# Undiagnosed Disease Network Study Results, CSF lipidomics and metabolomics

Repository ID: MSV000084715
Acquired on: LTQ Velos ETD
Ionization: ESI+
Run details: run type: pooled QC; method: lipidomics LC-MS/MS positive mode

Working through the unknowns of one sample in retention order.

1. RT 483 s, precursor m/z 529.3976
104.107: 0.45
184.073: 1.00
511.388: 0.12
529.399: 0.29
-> Losses from the precursor: H2O to 511.388. Tentative formulas, best first: C32H53N2O4+, score 0.79; C25H58N2O7P+, score 0.19. Top candidate: [M+H]+ of C32H52N2O4. Under C32H53N2O4+: fragment formulas: 511.388 C32H51N2O3+, 104.107 C5H14NO+. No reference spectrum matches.

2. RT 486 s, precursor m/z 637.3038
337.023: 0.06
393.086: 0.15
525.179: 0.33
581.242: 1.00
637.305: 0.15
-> Ion formula probably C33H51O8P2+. This ion alone may not settle the call.
Assigned peaks: 337.023 C11H15O8P2+ | 393.086 C15H23O8P2+ | 525.179 C25H35O8P2+ | 581.242 C29H43O8P2+ (C4H8 lost) | 637.305 C33H51O8P2+ (precursor)

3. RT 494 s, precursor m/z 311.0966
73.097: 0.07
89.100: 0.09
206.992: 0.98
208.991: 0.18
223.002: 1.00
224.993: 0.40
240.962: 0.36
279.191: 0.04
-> Likely siloxane background ion. This scan alone may not settle the call.

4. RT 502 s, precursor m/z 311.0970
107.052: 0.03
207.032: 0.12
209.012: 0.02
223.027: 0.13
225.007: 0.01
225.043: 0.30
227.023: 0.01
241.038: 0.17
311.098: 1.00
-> Likely siloxane background ion.

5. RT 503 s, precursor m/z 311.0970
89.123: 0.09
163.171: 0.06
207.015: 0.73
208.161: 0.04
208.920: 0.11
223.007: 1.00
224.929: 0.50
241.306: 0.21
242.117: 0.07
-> Likely siloxane background ion. This scan alone may not settle the call.

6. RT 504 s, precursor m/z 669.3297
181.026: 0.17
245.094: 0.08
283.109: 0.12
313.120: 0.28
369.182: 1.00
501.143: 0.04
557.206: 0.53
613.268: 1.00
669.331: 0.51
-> Losses from the precursor: C4H8 to 613.268. Tentative formulas, best first: C34H55O9P2+, score 0.24. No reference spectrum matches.

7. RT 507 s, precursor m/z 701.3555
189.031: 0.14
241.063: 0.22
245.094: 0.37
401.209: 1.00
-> Ion formula probably C35H59O10P2+.
Assigned peaks: 189.031 C7H10O4P+ | 241.063 C11H14O4P+ | 245.094 C11H18O4P+ | 401.209 C20H34O6P+

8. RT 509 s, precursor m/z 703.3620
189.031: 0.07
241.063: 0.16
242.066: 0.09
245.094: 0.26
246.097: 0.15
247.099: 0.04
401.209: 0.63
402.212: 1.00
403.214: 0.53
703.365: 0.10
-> Ion formula probably C35H59O10P2+. The selected precursor is its M+2 isotope peak.

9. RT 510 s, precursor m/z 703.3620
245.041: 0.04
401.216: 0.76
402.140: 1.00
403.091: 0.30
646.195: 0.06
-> Ion formula probably C35H59O10P2+. The selected precursor is its M+2 isotope peak.

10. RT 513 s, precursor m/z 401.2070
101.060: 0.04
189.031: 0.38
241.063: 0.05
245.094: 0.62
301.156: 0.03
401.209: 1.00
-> Fragments with one fitting formula: 101.060 C5H9O2+. Tentative formulas, best first: C20H34O6P+, score 0.42. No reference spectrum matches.

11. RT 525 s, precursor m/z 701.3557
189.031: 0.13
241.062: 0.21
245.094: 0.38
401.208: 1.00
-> Ion formula probably C35H59O10P2+.
Assigned peaks: 189.031 C7H10O4P+ | 241.062 C11H14O4P+ | 245.094 C11H18O4P+ | 401.208 C20H34O6P+

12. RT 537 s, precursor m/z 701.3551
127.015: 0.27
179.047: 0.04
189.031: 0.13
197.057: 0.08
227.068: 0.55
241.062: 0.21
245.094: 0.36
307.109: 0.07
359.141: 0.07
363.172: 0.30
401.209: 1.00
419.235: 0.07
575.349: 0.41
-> Ion formula probably C35H59O10P2+.
Assigned peaks: 127.015 C2H8O4P+ | 179.047 C6H12O4P+ | 189.031 C7H10O4P+ | 197.057 C6H14O5P+ | 227.068 C7H16O6P+ | 241.062 C11H14O4P+ | 245.094 C11H18O4P+ | 307.109 C16H20O4P+ | 359.141 C20H24O4P+ | 363.172 C20H28O4P+ | 401.209 C20H34O6P+ | 419.235 C24H36O4P+ | 575.349 C33H52O6P+

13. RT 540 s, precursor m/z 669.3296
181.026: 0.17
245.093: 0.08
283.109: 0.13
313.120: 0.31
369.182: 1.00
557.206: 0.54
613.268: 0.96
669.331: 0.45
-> Losses from the precursor: C4H8 to 613.268. Tentative formulas, best first: C34H55O9P2+, score 0.26. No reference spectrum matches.

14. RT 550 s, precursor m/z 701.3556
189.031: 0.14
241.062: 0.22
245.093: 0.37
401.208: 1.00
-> Ion formula probably C35H59O10P2+.
Assigned peaks: 189.031 C7H10O4P+ | 241.062 C11H14O4P+ | 245.093 C11H18O4P+ | 401.208 C20H34O6P+

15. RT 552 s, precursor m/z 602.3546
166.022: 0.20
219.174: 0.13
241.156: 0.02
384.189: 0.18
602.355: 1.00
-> [M+Na]+ of C34H49N3O5, probably Cn1c(=O)n(Cc2cc(C(C)(C)C)c(O)c(C(C)(C)C)c2)c(=O)n(Cc2cc(C(C)(C)C)c(O)c(C(C)(C)C)c2)c1=O.
Assigned peaks: 166.022 C4H5N3NaO3+ | 219.174 C15H23O+ (*Cc1cc(C(C)(C)C)c(O)c(C(C)(C)C)c1) | 241.156 C15H22NaO+ | 384.189 C19H27N3NaO4+ | 602.355 C34H49N3NaO5+ (precursor)
Possible structures for C34H49N3O5 [M+Na]+ (probability): Cn1c(=O)n(Cc2cc(C(C)(C)C)c(O)c(C(C)(C)C)c2)c(=O)n(Cc2cc(C(C)(C)C)c(O)c(C(C)(C)C)c2)c1=O: 0.77 | other: 0.23

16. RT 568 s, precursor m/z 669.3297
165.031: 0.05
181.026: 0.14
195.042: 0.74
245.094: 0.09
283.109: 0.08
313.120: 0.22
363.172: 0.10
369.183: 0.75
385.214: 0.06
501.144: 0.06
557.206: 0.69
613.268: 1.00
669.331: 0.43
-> Losses from the precursor: C4H8 to 613.268. Tentative formulas, best first: C34H55O9P2+, score 0.14. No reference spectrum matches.
